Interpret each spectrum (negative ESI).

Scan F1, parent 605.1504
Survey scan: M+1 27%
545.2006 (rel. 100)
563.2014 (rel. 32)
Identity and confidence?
Best ion formula, uncertain: C28H29O15-. A better scan would help confirm this. Some main peaks are unassigned, so the spectrum may be mixed. Retention time: 47.5 min. Collision energy 35.

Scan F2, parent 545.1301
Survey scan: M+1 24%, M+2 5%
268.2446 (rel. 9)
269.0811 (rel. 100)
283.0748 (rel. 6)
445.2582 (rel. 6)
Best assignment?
Best ion formula, uncertain: C26H25O13-. This ion alone may not settle the call. Retention time: 47.6 min. Collision energy 35.
Peak assignments: 269.0811: C16H13O4-

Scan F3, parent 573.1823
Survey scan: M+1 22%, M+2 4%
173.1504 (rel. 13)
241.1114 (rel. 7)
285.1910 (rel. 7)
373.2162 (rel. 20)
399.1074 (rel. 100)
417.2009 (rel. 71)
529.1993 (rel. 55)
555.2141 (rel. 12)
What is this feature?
No confident match or formula. Retention time: 47.7 min. Collision energy 35.

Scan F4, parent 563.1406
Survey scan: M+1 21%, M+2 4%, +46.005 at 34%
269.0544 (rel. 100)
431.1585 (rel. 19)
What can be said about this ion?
Best ion formula, uncertain: C26H27O14-. This ion alone may not settle the call. Some main peaks are unassigned, so the spectrum may be mixed. Retention time: 47.8 min. Collision energy 35.

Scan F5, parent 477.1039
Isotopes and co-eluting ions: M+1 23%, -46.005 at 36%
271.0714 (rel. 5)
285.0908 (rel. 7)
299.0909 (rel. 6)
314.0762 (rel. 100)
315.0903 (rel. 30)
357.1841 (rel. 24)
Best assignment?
Best ion formula, uncertain: C22H21O12-. A better scan would help confirm this. Some main peaks are unassigned, so the spectrum may be mixed. Retention time: 47.8 min. Collision energy 35.

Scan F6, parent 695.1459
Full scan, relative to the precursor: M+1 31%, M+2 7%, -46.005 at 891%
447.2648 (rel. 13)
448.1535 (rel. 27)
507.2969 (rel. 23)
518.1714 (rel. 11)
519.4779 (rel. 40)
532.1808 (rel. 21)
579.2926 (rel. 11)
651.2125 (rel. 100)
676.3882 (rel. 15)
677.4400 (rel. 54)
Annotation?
Best ion formula, uncertain: C30H31O19-. A better scan would help confirm this. Some main peaks are unassigned, so the spectrum may be mixed. Retention time: 47.8 min. Collision energy 35.

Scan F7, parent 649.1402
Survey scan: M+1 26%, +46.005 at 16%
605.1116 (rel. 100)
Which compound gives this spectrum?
Best ion formula, uncertain: C29H29O17-. This ion alone may not settle the call. Retention time: 47.8 min. Collision energy 35.

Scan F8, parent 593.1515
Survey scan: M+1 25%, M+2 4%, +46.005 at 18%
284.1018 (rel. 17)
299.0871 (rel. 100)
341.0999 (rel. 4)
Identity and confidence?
Best ion formula, uncertain: C27H29O15-. Retention time: 47.8 min. Collision energy 35.

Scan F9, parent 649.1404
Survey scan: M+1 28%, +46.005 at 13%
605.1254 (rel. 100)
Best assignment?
Best ion formula, uncertain: C29H29O17-. This ion alone may not settle the call. Some main peaks are unassigned, so the spectrum may be mixed. Retention time: 47.9 min. Collision energy 35.

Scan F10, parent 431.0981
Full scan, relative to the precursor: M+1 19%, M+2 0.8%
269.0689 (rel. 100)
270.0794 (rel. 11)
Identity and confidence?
Composition C21H19O10-; not identified further. A better scan would help confirm this. Retention time: 48.0 min. Collision energy 35.

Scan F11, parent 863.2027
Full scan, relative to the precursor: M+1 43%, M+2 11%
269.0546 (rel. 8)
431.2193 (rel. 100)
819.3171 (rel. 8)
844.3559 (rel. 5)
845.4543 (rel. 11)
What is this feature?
Best ion formula, uncertain: C42H39O20-. A better scan would help confirm this. Retention time: 48.0 min. Collision energy 35.

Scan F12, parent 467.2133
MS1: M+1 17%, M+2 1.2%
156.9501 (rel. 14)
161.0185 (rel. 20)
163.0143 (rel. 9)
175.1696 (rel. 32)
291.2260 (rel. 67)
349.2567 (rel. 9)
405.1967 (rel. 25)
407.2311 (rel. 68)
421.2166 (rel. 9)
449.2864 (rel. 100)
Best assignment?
Best ion formula, uncertain: C20H35O12-. A better scan would help confirm this. Some main peaks are unassigned, so the spectrum may be mixed. Retention time: 48.1 min. Collision energy 35.

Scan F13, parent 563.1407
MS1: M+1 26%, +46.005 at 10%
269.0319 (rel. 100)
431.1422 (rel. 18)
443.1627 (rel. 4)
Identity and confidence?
Composition C26H27O14-; not identified further. A better scan would help confirm this. Retention time: 48.2 min. Collision energy 35.

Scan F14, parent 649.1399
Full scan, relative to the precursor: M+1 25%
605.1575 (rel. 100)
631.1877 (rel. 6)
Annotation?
Candidate ion formulas, none certain: C23H30N4O16P- 0.12. Retention time: 48.3 min. Collision energy 35.

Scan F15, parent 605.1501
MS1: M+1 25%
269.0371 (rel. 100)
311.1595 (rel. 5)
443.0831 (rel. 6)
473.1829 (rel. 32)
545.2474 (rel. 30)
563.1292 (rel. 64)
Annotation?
Best ion formula, uncertain: C28H29O15-. A better scan would help confirm this. Retention time: 48.3 min. Collision energy 35.

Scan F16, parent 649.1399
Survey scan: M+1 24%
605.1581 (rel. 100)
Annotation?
Candidate ion formulas, none certain: C22H34O20P- 0.36; C33H31O10P2- 0.10. Retention time: 48.7 min. Collision energy 35.

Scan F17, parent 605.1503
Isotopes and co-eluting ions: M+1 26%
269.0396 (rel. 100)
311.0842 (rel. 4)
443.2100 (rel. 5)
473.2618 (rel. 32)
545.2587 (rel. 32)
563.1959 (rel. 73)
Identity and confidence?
Best ion formula, uncertain: C28H29O15-. A better scan would help confirm this. Some main peaks are unassigned, so the spectrum may be mixed. Retention time: 48.8 min. Collision energy 35.

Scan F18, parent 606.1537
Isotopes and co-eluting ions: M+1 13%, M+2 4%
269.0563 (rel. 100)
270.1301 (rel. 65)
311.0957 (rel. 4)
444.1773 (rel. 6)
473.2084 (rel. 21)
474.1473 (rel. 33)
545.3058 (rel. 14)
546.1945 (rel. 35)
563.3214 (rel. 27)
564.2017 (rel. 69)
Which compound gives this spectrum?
Best ion formula, uncertain: C28H29O15-. What was isolated is the M+1 isotope of that ion. Retention time: 48.8 min. Collision energy 35.

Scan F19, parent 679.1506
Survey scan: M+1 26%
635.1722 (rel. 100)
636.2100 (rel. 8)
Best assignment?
Best ion formula, uncertain: C30H31O18-. Some main peaks are unassigned, so the spectrum may be mixed. Retention time: 48.9 min. Collision energy 35.

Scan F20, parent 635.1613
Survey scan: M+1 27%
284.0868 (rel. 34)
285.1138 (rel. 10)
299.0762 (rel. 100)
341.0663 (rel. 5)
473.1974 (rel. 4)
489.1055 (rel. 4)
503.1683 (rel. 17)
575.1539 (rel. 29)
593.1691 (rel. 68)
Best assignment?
Best ion formula, uncertain: C29H31O16-. A better scan would help confirm this. Retention time: 48.9 min. Collision energy 35.

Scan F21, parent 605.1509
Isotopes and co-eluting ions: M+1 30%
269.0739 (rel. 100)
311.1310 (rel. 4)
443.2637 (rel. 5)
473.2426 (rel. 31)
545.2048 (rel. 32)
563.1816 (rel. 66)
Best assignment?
Best ion formula, uncertain: C28H29O15-. A better scan would help confirm this. Some main peaks are unassigned, so the spectrum may be mixed. Retention time: 49.1 min. Collision energy 35.

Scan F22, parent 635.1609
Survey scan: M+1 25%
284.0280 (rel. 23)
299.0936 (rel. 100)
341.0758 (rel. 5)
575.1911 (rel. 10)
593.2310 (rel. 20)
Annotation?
Best ion formula, uncertain: C29H31O16-. A better scan would help confirm this. Retention time: 49.3 min. Collision energy 35.
Peak assignments: 299.0936: C17H15O5-
Possible structures for C29H32O16 [M-H]- (probability): COc1ccc(-c2cc(=O)c3c(O)cc(OC4OC(COC(C)=O)C(O)C(O)C4OC4OCC(O)(CO)C4O)cc3o2)cc1O (7%); COc1cc(-c2cc(=O)c3c(O)cc(OC4OC(COC(C)=O)C(O)C(O)C4OC4OCC(O)(CO)C4O)cc3o2)ccc1O (3%); not listed (90%)

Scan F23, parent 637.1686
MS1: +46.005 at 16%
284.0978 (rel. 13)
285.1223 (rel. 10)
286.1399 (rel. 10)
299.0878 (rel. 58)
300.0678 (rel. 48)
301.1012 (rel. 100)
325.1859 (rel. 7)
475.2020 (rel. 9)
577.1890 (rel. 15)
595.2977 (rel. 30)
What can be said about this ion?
Best ion formula, uncertain: C29H31O16-. What was isolated is the M+2 isotope of that ion. Retention time: 49.3 min. Collision energy 35.

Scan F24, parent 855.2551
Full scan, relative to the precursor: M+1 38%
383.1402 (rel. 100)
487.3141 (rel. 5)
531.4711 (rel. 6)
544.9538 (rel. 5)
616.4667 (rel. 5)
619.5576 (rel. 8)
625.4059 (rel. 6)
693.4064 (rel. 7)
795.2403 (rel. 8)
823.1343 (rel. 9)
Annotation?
Best ion formula, uncertain: C38H47O22-. A better scan would help confirm this. Some main peaks are unassigned, so the spectrum may be mixed. Retention time: 49.5 min. Collision energy 35.

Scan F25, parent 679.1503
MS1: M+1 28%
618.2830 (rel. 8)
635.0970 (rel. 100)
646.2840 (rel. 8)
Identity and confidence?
Best ion formula, uncertain: C30H31O18-. A better scan would help confirm this. Some main peaks are unassigned, so the spectrum may be mixed. Retention time: 49.7 min. Collision energy 35.

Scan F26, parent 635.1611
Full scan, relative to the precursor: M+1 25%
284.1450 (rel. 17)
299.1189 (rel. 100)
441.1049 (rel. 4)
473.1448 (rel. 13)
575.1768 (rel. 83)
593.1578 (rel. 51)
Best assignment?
Best ion formula, uncertain: C29H31O16-. A better scan would help confirm this. Some main peaks are unassigned, so the spectrum may be mixed. Retention time: 49.7 min. Collision energy 35.

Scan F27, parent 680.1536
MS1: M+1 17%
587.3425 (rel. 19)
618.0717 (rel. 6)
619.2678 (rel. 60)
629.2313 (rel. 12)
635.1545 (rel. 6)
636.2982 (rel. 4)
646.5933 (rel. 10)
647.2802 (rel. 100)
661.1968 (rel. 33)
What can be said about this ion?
Best ion formula, uncertain: C30H31O18-. What was isolated is the M+1 isotope of that ion. Retention time: 49.7 min. Collision energy 35.

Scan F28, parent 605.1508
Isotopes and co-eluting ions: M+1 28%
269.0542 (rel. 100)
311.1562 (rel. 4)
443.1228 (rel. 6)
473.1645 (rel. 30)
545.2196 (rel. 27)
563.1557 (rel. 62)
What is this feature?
Best ion formula, uncertain: C28H29O15-. A better scan would help confirm this. Some main peaks are unassigned, so the spectrum may be mixed. Retention time: 49.7 min. Collision energy 35.

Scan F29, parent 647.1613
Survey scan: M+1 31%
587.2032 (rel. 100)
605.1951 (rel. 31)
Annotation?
Composition C30H31O16-; not identified further. A better scan would help confirm this. Some main peaks are unassigned, so the spectrum may be mixed. Retention time: 49.8 min. Collision energy 35.

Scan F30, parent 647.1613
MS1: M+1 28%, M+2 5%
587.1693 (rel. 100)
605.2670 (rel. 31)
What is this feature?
Composition C30H31O16-; not identified further. A better scan would help confirm this. Some main peaks are unassigned, so the spectrum may be mixed. Retention time: 49.8 min. Collision energy 35.

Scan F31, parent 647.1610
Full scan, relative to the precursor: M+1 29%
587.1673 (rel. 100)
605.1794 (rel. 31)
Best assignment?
Composition C30H31O16-; not identified further. A better scan would help confirm this. Retention time: 49.9 min. Collision energy 35.

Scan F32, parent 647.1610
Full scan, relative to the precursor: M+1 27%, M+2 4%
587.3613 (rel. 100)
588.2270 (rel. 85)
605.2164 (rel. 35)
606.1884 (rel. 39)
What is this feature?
Composition C30H31O16-; not identified further. A better scan would help confirm this. Some main peaks are unassigned, so the spectrum may be mixed. Retention time: 49.9 min. Collision energy 35.

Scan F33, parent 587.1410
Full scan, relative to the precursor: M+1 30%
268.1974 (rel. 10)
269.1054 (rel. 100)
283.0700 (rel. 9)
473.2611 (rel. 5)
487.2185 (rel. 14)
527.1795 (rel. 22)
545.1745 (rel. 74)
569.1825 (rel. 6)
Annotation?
Best ion formula, uncertain: C28H27O14-. This ion alone may not settle the call. Some main peaks are unassigned, so the spectrum may be mixed. Retention time: 50.0 min. Collision energy 35.

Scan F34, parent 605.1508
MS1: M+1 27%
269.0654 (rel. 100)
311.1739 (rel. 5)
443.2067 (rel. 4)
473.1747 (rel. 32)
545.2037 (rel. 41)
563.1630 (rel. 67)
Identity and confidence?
Best ion formula, uncertain: C28H29O15-. A better scan would help confirm this. Some main peaks are unassigned, so the spectrum may be mixed. Retention time: 50.1 min. Collision energy 35.

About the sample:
Listed for the study as a whole: Petroselinum crispum, blank sample
Instrument: LTQ-FT (Thermo Fisher Scientific)
Sample: organism: Petroselinum crispum; treatment: greenhouse grown; cultivar: Paramount; tissue: shoot
Project: LC-MS analysis of parsley
